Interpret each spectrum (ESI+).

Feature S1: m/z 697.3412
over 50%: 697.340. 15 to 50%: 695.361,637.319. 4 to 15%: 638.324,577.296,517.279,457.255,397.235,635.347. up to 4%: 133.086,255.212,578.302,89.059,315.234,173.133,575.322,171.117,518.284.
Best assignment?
Ion formula probably C33H54NaO14+. This scan alone may not settle the call. (p = 0.81). RT = 6.1 min.
Annotated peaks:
  697.340 = C33H54NaO14+ precursor
  637.319 = C31H50NaO12+ loss of C2H4O2
  517.279 = C27H42NaO8+ loss of C6H12O6
  457.255 = C25H38NaO6+
  397.235 = C23H34NaO4+
  255.212 = C19H27+
  173.133 = C13H17+
  171.117 = C13H15+
  89.059 = C4H9O2+

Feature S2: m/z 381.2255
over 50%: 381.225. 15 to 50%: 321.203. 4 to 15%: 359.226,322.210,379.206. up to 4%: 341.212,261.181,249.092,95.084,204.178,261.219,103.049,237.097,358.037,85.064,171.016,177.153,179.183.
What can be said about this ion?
Ion formula probably C19H34NaO6+. This scan alone may not settle the call. (p = 0.74). RT = 6.1 min.
Annotated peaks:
  381.225 = C19H34NaO6+ precursor
  321.203 = C17H30NaO4+ loss of C2H4O2
  261.181 = C15H26NaO2+ loss of C4H8O4
  95.084 = C7H11+
  85.064 = C5H9O+

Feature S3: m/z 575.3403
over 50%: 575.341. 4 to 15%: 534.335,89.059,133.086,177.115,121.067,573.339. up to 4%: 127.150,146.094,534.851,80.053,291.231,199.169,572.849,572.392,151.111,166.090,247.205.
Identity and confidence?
Ion formula probably C29H51O11+. This scan alone may not settle the call. RT = 6.1 min

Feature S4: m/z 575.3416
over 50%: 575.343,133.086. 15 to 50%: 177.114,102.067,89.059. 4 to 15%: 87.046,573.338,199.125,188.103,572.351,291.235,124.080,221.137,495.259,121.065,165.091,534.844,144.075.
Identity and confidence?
Ion formula probably C29H51O11+. This scan alone may not settle the call. (p = 0.80). RT = 6.1 min.
Ranked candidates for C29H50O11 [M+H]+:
  CCCCOCCOCCOCCOCCOCCOCCOCCOCCOCCOc1ccc(C=O)cc1 (0.11)
  C=CCOCCOCCOCCOCCOCCOCCOCCOCCOCCOCCOc1ccccc1 (0.05)
  CC(C)(C)OC(=O)CCOCCOCCOCCOCCOCCOCCOCCOCCOc1ccccc1 (0.03)
  something else (0.81)
Annotated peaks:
  575.343 = C29H51O11+ precursor
  495.259 = C26H39O9+ loss of C3H12O2
  221.137 = C10H21O5+
  165.091 = C10H13O2+
  121.065 = C8H9O+
  89.059 = C4H9O2+

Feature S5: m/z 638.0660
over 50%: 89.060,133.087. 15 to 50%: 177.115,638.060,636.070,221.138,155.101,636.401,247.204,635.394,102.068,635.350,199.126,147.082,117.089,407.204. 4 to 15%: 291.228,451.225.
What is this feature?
Small ions: 89.060 C4H9O2+. No confident formula. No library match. RT = 6.1 min

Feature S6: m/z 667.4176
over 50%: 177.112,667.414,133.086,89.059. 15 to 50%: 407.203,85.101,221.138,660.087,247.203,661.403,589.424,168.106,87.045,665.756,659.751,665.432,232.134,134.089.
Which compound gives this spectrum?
Small ions: 89.059 C4H9O2+, 87.045 C4H7O2+, 85.101 C6H13+. No confident formula. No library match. RT = 6.1 min

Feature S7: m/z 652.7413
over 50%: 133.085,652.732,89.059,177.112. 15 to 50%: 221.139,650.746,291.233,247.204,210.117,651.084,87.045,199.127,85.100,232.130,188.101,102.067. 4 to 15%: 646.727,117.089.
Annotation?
Small ions: 89.059 C4H9O2+, 87.045 C4H7O2+, 85.100 C6H13+. No confident formula. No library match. RT = 6.1 min

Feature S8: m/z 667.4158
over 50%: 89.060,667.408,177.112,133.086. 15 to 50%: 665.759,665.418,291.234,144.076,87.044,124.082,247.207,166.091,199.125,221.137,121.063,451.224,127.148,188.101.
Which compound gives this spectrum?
Small ions: 127.148 C9H19+, 89.060 C4H9O2+, 87.044 C4H7O2+. No confident formula. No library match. RT = 6.1 min

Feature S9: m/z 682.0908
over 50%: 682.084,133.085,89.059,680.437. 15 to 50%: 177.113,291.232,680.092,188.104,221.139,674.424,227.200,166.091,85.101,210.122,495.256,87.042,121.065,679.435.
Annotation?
Small ions: 89.059 C4H9O2+, 85.101 C6H13+. No confident formula. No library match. RT = 6.1 min

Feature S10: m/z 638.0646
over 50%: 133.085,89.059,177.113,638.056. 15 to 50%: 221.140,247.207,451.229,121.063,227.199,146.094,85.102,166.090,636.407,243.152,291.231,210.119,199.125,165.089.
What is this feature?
Small ions: 89.059 C4H9O2+, 85.102 C6H13+. No confident formula. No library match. RT = 6.1 min

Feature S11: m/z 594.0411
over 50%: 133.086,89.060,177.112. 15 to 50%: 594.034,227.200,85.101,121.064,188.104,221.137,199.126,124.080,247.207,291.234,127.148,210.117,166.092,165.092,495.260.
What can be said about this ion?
Small ions: 127.148 C9H19+, 89.060 C4H9O2+, 85.101 C6H13+. No confident formula. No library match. RT = 6.1 min

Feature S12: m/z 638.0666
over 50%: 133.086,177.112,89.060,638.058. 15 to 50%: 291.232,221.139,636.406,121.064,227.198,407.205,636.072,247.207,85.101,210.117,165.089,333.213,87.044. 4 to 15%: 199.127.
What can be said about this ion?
Small ions: 89.060 C4H9O2+, 87.044 C4H7O2+, 85.101 C6H13+. No confident formula. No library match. RT = 6.1 min

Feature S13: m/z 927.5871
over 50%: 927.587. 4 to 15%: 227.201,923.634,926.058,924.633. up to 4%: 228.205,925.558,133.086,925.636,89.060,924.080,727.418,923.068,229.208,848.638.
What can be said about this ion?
Ion formula probably C44H88NaO18+. This scan alone may not settle the call. RT = 6.2 min

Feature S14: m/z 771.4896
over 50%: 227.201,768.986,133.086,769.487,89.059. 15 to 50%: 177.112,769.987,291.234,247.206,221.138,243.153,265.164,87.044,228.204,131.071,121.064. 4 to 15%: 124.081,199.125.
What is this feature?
Ion formula probably C39H72NaO13+. This scan alone may not settle the call. (p = 0.67). RT = 6.2 min.
Ranked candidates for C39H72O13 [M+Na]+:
  CCCCCCCCCc1ccc(OCCOCCOCCOCCOCCOCCOCCOCCOCCOCCOCCOCCO)cc1 (0.30)
  CCCCCCC(C)(C)c1ccc(OCCOCCOCCOCCOCCOCCOCCOCCOCCOCCOCCOCCO)cc1 (0.05)
  something else (0.65)
Annotated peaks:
  265.164 = C12H25O6+
  247.206 = C17H27O+
  227.201 = C14H27O2+
  221.138 = C10H21O5+
  131.071 = C6H11O3+
  121.064 = C8H9O+
  89.059 = C4H9O2+
  87.044 = C4H7O2+

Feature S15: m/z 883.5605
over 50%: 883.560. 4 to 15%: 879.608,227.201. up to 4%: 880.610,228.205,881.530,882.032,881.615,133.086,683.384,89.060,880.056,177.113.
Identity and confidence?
Ion formula probably C42H84NaO17+. RT = 6.2 min

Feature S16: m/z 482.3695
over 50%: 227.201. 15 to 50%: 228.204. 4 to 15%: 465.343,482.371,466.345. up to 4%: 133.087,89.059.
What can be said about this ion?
Likely CCCCCCCCCCCC(=O)OCCOCCOCCOCCOCCOCCO or a close isomer (C24H48O8, [M+NH4]+). Class: Fatty Acyls. (p = 0.77). RT = 6.3 min.
Ranked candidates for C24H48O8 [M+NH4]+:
  CCCCCCCCCCCC(=O)OCCOCCOCCOCCOCCOCCO (0.77)
  something else (0.23)
Annotated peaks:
  482.371 = C24H52NO8+ precursor
  465.343 = C24H49O8+ loss of NH3
  227.201 = C14H27O2+

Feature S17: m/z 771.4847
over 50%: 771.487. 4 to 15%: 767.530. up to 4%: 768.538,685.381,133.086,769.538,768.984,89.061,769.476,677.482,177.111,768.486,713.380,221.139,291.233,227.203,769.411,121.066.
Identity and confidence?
Ion formula probably C39H72NaO13+. This scan alone may not settle the call. RT = 6.3 min

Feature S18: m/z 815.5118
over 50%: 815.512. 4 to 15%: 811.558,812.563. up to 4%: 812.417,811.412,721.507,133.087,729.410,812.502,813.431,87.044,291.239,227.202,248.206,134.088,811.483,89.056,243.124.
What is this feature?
Ion formula probably C41H76NaO14+. Another ion of the same compound would help confirm this. RT = 6.3 min

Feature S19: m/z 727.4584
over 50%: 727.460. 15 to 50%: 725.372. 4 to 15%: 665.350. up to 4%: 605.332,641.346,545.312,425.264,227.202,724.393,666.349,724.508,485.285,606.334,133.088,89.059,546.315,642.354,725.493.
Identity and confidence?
Composition C37H68NaO12+; not identified further. Another ion of the same compound would help confirm this. RT = 6.4 min

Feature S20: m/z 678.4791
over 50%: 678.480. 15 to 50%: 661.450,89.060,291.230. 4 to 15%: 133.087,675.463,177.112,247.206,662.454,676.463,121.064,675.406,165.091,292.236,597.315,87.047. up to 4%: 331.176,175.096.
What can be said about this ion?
Ion C35H68NO11+, likely [M+NH4]+ of C35H64O11; structure open. Class: Phenol ethers. (p = 0.81). RT = 6.4 min.
Ranked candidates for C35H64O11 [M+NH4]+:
  CCCCCCCCCc1ccc(OCCOCCOCCOCCOCCOCCOCCOCCOCCOCCO)cc1 (0.45)
  CCCCCCCCCc1ccccc1OCCOCCOCCOCCOCCOCCOCCOCCOCCOCCO (0.07)
  CC(C)CCCCCCc1ccc(OCCOCCOCCOCCOCCOCCOCCOCCOCCOCCO)cc1 (0.06)
  something else (0.42)
Annotated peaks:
  678.480 = C35H68NO11+ precursor
  661.450 = C35H65O11+ loss of NH3
  331.176 = C16H27O7+
  291.230 = C19H31O2+
  247.206 = C17H27O+
  175.096 = C8H15O4+
  165.091 = C10H13O2+
  121.064 = C8H9O+
  89.060 = C4H9O2+

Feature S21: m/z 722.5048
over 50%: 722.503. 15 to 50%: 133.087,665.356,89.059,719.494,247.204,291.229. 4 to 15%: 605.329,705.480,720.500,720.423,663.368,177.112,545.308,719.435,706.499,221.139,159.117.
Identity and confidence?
Ion formula probably C37H72NO12+. RT = 6.4 min

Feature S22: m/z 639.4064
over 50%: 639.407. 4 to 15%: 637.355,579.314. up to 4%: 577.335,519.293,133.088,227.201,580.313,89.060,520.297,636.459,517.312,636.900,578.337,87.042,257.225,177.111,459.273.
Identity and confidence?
Ion formula probably C33H60NaO10+. This scan alone may not settle the call. RT = 6.4 min

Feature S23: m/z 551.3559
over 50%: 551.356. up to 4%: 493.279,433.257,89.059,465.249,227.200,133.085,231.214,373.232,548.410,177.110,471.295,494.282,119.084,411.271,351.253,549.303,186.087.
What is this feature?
Ion C29H52NaO8+, likely [M+Na]+ of C29H52O8; structure open. Another ion of the same compound would help confirm this. (p = 0.88). RT = 6.4 min.
Annotated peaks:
  551.356 = C29H52NaO8+ precursor
  493.279 = C25H42NaO8+ loss of C4H10
  433.257 = C23H38NaO6+ loss of C6H14O2
  373.232 = C21H34NaO4+ loss of C8H18O4
  351.253 = C21H35O4+
  227.200 = C14H27O2+

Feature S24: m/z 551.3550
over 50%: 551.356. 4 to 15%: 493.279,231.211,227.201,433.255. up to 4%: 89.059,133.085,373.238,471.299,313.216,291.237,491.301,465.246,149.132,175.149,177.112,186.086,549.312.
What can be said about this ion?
Tentatively CCCCCCCCCc1ccc(OCCOCCOCCOCCOCCOCCOCCO)cc1 (C29H52O8, [M+Na]+). Another ion of the same compound would help confirm this. (p = 0.52). RT = 6.4 min.
Annotated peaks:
  551.356 = C29H52NaO8+ precursor
  493.279 = C25H42NaO8+ loss of C4H10
  465.246 = C23H38NaO8+ loss of C6H14
  433.255 = C23H38NaO6+ loss of C6H14O2
  231.211 = C17H27+
  227.201 = C14H27O2+
  149.132 = C11H17+

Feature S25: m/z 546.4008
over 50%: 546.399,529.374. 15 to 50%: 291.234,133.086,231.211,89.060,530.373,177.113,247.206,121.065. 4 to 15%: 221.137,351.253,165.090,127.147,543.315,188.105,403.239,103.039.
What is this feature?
Ion formula probably C29H56NO8+. (p = 0.89). RT = 6.4 min.
Annotated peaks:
  546.399 = C29H56NO8+ precursor
  529.374 = C29H53O8+ loss of NH3
  247.206 = C17H27O+
  231.211 = C17H27+
  188.105 = C12H14NO+
  165.090 = C10H13O2+
  127.147 = C9H19+
  121.065 = C8H9O+
  103.039 = C4H7O3+

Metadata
Sample origin: Homo sapiens
Instrument: maXis
Study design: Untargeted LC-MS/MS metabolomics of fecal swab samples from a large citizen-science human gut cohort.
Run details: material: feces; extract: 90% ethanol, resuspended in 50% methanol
Study: AmericanGut3K dataset
Tags: Fecal
Repository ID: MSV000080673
